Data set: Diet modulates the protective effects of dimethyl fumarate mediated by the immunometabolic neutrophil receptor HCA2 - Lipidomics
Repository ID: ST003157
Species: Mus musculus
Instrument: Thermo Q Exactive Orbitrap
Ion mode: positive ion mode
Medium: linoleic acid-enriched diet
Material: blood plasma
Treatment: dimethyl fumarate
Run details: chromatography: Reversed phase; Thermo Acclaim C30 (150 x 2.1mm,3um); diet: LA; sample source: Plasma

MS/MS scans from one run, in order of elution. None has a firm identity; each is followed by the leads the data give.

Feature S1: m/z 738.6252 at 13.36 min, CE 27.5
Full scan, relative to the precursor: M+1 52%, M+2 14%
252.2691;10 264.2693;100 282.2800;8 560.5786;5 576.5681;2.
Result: Likely the lipid HexCer 38:1;O2 (C44H85NO8, [M+H-H2O]+).

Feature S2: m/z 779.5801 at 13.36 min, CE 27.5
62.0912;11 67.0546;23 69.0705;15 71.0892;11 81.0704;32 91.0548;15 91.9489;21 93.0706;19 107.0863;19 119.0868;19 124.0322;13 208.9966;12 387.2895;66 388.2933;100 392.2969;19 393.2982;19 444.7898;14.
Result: Best ion formula, uncertain: C45H81NO7P+. What was isolated is the M+1 isotope of that ion. The spectrum may be mixed.

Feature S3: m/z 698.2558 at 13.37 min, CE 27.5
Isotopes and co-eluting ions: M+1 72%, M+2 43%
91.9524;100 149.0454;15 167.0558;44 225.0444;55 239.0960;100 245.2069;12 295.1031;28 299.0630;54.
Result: Reads as siloxane background ion.

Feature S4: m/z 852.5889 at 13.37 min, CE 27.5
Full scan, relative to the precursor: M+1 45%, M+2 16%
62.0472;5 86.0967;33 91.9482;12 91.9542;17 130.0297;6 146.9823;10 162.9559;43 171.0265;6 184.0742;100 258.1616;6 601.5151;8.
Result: Likely the lipid PC 38:2 (C46H88NO8P, [M+K]+). This ion alone may not settle the call.

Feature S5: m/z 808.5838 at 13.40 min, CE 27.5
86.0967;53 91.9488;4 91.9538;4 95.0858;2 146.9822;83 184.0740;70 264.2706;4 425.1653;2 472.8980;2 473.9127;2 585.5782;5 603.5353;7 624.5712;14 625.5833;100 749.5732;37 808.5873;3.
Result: Likely the lipid PC 38:5 (C46H82NO8P, [M+H]+). This scan alone may not settle the call. The spectrum may be mixed.

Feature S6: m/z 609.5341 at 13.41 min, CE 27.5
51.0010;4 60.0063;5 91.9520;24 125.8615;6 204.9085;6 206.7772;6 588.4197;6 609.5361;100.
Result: Reads as inorganic or metal-containing ion.

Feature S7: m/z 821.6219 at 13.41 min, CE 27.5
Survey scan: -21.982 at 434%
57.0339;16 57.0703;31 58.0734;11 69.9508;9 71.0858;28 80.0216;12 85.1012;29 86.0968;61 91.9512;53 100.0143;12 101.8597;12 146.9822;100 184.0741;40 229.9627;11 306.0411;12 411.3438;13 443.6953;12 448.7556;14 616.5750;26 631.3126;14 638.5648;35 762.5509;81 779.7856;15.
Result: Best ion formula, uncertain: C48H87NO7P+. What was isolated is the M+1 isotope of that ion.

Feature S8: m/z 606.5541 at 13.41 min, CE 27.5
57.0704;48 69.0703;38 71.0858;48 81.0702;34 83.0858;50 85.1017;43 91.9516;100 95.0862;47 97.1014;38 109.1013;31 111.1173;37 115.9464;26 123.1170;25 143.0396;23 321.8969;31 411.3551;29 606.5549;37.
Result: Best ion formula, uncertain: C39H73O4+. What was isolated is the M+1 isotope of that ion. The spectrum may be mixed.

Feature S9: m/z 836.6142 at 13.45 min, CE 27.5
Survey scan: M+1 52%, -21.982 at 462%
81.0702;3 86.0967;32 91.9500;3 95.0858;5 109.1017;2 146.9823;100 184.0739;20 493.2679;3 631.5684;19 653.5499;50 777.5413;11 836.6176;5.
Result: Ion C46H88NNaO8P+, likely [M+Na]+ of C46H88NO8P; structure open.

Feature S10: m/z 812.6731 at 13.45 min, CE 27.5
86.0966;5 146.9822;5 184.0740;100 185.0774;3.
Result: Likely the lipid SM 42:3;O2 (C47H91N2O6P, [M+H]+). What was isolated is the M+1 isotope of that ion. The spectrum may be mixed.

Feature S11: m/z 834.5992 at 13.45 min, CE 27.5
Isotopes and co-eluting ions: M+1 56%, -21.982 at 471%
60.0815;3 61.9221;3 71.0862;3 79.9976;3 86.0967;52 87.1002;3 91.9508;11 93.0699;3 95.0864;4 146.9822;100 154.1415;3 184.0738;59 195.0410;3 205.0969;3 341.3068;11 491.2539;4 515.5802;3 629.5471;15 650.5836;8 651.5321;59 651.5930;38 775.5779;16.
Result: Best ion formula, uncertain: C46H86NNaO8P+. Likely class: Glycerophospholipids.

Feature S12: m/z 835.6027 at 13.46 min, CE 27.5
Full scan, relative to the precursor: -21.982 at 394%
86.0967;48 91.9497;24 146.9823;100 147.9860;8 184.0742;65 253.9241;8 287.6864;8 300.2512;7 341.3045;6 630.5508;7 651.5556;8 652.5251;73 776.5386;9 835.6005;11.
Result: Best ion formula, uncertain: C48H85NO8P+. What was isolated is the M+1 isotope of that ion.

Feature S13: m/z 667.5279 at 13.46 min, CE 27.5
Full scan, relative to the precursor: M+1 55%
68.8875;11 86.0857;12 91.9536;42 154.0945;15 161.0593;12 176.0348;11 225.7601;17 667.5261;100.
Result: Best ion formula, uncertain: C41H72NaO5+. This ion alone may not settle the call.

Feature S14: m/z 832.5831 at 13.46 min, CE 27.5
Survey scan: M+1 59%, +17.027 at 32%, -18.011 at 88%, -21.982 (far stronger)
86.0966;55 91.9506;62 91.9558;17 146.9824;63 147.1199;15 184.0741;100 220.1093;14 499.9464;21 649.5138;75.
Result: The ion is C46H84NNaO8P+. Likely class: Glycerophospholipids. This scan alone may not settle the call.

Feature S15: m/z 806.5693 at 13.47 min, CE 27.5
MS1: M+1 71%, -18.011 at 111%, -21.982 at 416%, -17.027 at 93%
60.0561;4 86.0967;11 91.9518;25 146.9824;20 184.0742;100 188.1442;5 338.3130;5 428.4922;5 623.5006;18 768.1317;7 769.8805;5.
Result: Likely the lipid PC 38:6 (C46H80NO8P, [M+H]+).
